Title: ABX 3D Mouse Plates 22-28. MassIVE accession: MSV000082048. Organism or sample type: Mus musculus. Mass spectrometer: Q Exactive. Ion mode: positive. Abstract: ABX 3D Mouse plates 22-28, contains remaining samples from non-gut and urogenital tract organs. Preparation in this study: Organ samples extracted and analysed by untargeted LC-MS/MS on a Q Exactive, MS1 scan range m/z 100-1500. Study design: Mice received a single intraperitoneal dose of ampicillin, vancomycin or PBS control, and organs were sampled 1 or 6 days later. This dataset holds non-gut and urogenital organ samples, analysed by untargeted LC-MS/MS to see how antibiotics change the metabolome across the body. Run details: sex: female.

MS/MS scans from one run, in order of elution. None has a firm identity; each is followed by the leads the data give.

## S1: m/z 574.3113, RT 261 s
62.060:49 <C2H8NO+>;67.054:49 <C5H7+>;86.097:316 <C5H12N+>;98.984:57;104.107:999 <C5H14NO+>;142.894:48;146.982:57 <C2H5NaO4P+>;184.073:168;203.106:45 <C13H15O2+>;237.148:52 <C14H21O3+>;380.091:51;391.246:241;463.112:50;515.238:328 <C23H41NaO9P+ (C3H9N lost)>;531.719:51
Assignment: Tentatively the lipid LPC 18:2;O2 (C26H50NO9P, [M+Na]+).

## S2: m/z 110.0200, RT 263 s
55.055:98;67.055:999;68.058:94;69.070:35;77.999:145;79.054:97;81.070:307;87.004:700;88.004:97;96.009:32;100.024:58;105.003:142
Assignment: Reads as magnesium adduct ion (MgC2H4N3O+). A better scan would help confirm this.

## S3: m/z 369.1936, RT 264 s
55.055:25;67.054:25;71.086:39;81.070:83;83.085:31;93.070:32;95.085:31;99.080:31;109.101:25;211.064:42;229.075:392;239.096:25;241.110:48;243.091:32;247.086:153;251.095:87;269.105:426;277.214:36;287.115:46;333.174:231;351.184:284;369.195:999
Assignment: Neutral losses: H2O to 351.184, 2 H2O to 333.174. Low-mass fragments fit 109.101 C8H13+, 95.085 C7H11+, 93.070 C7H9+, 83.085 C6H11+, 81.070 C6H9+, 71.086 C5H11+, 67.054 C5H7+, 55.055 C4H7+. Ranked ion formulas (unconfirmed): C16H33O7S+ 0.46; C19H30ClN2O3+ 0.09.

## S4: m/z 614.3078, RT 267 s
86.096:291 <C5H12N+>;93.124:32;104.107:997 <C5H14NO+>;125.000:52 <C2H6O4P+>;184.073:999 <C5H15NO4P+>;291.992:40;363.233:40;431.239:41 <C18H40O9P+ (C12H9NO lost)>
Assignment: Best ion formula, uncertain: C30H49NO10P+.

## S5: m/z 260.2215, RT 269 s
73.029:135 <C3H5O2+ (C11H25NO lost)>;102.017:72;102.055:65 <C4H8NO2+ (C10H22O lost)>;116.071:487 <C5H10NO2+ (C9H20O lost)>;260.222:999 <C14H30NO3+ (precursor)>
Assignment: Likely formula C14H29NO3 ([M+H]+, ion C14H30NO3+).

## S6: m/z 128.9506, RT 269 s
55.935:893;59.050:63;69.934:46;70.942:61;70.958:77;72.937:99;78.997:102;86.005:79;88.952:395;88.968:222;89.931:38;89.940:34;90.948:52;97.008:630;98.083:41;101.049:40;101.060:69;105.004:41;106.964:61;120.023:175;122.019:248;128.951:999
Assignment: Likely inorganic or metal-containing ion.

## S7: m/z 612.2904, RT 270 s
70.066:39;73.099:36;86.096:228 <C5H12N+>;104.107:999 <C5H14NO+>;146.981:42 <C2H5NaO4P+>;184.074:63;288.200:38;396.240:39;429.222:153;460.454:44;519.397:45;553.218:87 <C25H39NaO10P+ (C3H9N lost)>
Assignment: Best ion formula, uncertain: C28H48NNaO10P+.

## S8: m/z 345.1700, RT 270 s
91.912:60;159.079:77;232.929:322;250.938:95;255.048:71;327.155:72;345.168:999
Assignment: Best ion formula, uncertain: C20H25O5+. A better scan would help confirm this.

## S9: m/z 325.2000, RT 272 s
55.055:49 <C4H7+>;57.034:198 <C3H5O+>;57.972:35;64.978:49;67.054:62 <C5H7+>;79.054:70 <C6H7+>;81.070:71 <C6H9+>;97.065:56 <C6H9O+>;97.101:83 <C7H13+>;107.086:58 <C8H11+>;109.102:65 <C8H13+>;125.096:71 <C8H13O+>;134.966:41;189.112:59 <C9H17O4+ (C9H12O lost)>;230.069:45;233.153:60 <C15H21O2+ (C3H8O3 lost)>;251.164:999 <C15H23O3+ (C3H6O2 lost)>;252.168:79;325.200:235 <C18H29O5+ (precursor)>
Assignment: Best ion formula, uncertain: C18H29O5+.

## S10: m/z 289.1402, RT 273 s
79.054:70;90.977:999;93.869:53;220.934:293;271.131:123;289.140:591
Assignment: Best ion formula, uncertain: C15H22NaO4+. A better scan would help confirm this. Much of the strong signal is not assigned to this ion.

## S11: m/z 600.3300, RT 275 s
55.055:68 <C4H7+>;56.067:32;60.045:54 <C2H6NO+>;70.065:292 <C4H8N+>;72.081:271 <C4H10N+>;84.081:205 <C5H10N+>;86.096:601 <C5H12N+>;104.107:518 <C5H14NO+>;110.071:246;120.080:137 <C8H10N+>;121.083:51;125.000:70 <C2H6O4P+>;129.103:70;136.075:52 <C8H10NO+>;184.073:999 <C5H15NO4P+>;428.347:41
Assignment: Tentatively the lipid PC 22:5;O (C30H50NO9P, [M+H]+). A better scan would help confirm this.

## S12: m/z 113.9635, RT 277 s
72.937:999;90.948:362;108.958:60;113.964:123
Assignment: Reads as iron adduct ion (FeC2H4NO+).

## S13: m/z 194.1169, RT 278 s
58.066:189 <C3H8N+ (C8H8O2 lost)>;71.952:27;84.960:24;107.049:33 <C7H7O+ (C4H9NO lost)>;133.101:25;135.044:635 <C8H7O2+ (C3H9N lost)>;194.117:999 <C11H16NO2+ (precursor)>
Assignment: Likely formula C11H16NO2 ([M]+, ion C11H16NO2+).
Ranked candidates for C11H16NO2 [M]+: 48% (4-carboxyphenyl)methyl-trimethylazanium, C[N+](C)(C)Cc1ccc(C(=O)O)cc1; 3% (3-carboxyphenyl)methyl-trimethylazanium, C[N+](C)(C)Cc1cccc(C(=O)O)c1; 49% something else

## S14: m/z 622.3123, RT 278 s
86.096:410 <C5H12N+>;104.107:999 <C5H14NO+>;104.964:40;146.982:110 <C2H5NaO4P+>;147.068:48;211.896:45;425.001:52;439.248:397 <C27H35O5+ (C3H15NNaO4P lost)>;563.239:253 <C27H41NaO9P+ (C3H9N lost)>;606.545:61
Assignment: Tentatively the lipid PC 22:5;O (C30H50NO9P, [M+Na]+).

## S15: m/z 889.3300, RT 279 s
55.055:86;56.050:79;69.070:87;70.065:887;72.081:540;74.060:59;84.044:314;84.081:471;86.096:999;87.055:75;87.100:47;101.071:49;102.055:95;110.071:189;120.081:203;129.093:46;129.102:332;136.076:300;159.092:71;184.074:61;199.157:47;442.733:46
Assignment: Low-mass fragments fit 159.092 C10H11N2+, 136.076 C8H10NO+, 129.102 C6H13N2O+, 120.081 C8H10N+, 110.071 C5H8N3+, 102.055 C4H8NO2+, 87.055 C3H7N2O+, 86.096 C5H12N+, 84.081 C5H10N+, 84.044 C4H6NO+, 74.060 C3H8NO+, 72.081 C4H10N+, 70.065 C4H8N+, 69.070 C5H9+, 56.050 C3H6N+, 55.055 C4H7+. Often a marker: 136.076 (tyrosine immonium), 120.081 (phenylalanine immonium), 110.071 (histidine immonium); isomers are possible.
